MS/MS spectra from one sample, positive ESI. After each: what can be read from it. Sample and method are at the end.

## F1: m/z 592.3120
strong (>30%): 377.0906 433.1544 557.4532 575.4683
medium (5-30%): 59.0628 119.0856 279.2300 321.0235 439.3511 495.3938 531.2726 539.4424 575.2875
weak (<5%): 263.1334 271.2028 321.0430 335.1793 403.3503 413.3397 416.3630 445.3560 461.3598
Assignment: Neutral losses: NH3 to 575.2875. By mass alone: 119.0856 C9H11+. No formula scored well. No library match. Eluted at 180 s.

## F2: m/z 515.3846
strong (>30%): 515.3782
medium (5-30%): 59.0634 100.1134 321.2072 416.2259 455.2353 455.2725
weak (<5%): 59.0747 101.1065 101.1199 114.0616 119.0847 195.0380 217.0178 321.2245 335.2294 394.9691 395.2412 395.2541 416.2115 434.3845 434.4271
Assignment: By mass alone: 101.1065 C5H13N2+, 100.1134 C6H14N+. No formula scored well. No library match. Eluted at 182 s.

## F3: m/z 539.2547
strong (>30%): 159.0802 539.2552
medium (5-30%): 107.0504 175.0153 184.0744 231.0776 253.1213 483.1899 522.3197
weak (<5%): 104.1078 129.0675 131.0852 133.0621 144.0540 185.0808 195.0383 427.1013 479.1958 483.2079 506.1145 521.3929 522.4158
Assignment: By mass alone: 131.0852 C10H11+, 107.0504 C7H7O+, 104.1078 C5H14NO+. No formula scored well. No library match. Eluted at 182 s.

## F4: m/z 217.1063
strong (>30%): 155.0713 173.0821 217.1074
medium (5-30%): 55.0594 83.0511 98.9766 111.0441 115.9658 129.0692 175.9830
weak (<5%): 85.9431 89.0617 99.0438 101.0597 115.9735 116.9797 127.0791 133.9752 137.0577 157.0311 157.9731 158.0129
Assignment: [M+H]+ of C10H16O5; best candidate, uncertain: Lactone G (AA-DEG), O=C1CCCCC(=O)OCCOCCO1. Eluted at 183 s.

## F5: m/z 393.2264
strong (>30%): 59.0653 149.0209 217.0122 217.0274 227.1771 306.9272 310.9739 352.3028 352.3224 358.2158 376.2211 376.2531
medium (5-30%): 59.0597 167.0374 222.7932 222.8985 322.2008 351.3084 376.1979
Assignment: Ion formula probably C22H33O6+. This scan alone may not settle the call. Eluted at 199 s.

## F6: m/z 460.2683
strong (>30%): 119.0859 [C9H11+] 415.2104 [C24H31O6+] 460.2690 [C26H38NO6+ (precursor)]
medium (5-30%): 135.0814 [C9H11O+] 363.3030 400.2068 425.3393
weak (<5%): 107.0848 281.1372 281.1495 353.3539 380.3389 387.2580
Assignment: Ion formula probably C26H38NO6+. Eluted at 212 s.

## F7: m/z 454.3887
strong (>30%): 279.2331 [C18H31O2+] 401.3423 [C27H45O2+] 413.2653 419.3536 [C27H47O3+] 437.3662 [C27H49O4+]
medium (5-30%): 95.0882 98.9834 101.0600 [C5H9O2+] 123.1167 [C9H15+] 149.0239 159.1134 177.0962 183.1409 219.2164 221.2256 [C16H29+] 233.2261 [C17H29+] 297.2414 [C18H33O3+] 383.3386 391.3513 437.2404 437.2668 437.2839
Assignment: Ion formula probably C27H52NO4+. Eluted at 219 s.

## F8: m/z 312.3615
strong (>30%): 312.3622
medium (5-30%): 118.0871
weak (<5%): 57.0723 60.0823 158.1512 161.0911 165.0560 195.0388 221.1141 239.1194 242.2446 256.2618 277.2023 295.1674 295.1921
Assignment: Ion formula probably C21H46N+. Eluted at 223 s.

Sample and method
Organism or sample type: Homo sapiens
Clinical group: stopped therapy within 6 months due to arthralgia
Treatment: before aromatase inhibitor therapy
Material: serum
Method: positive mode
Time: baseline
Study: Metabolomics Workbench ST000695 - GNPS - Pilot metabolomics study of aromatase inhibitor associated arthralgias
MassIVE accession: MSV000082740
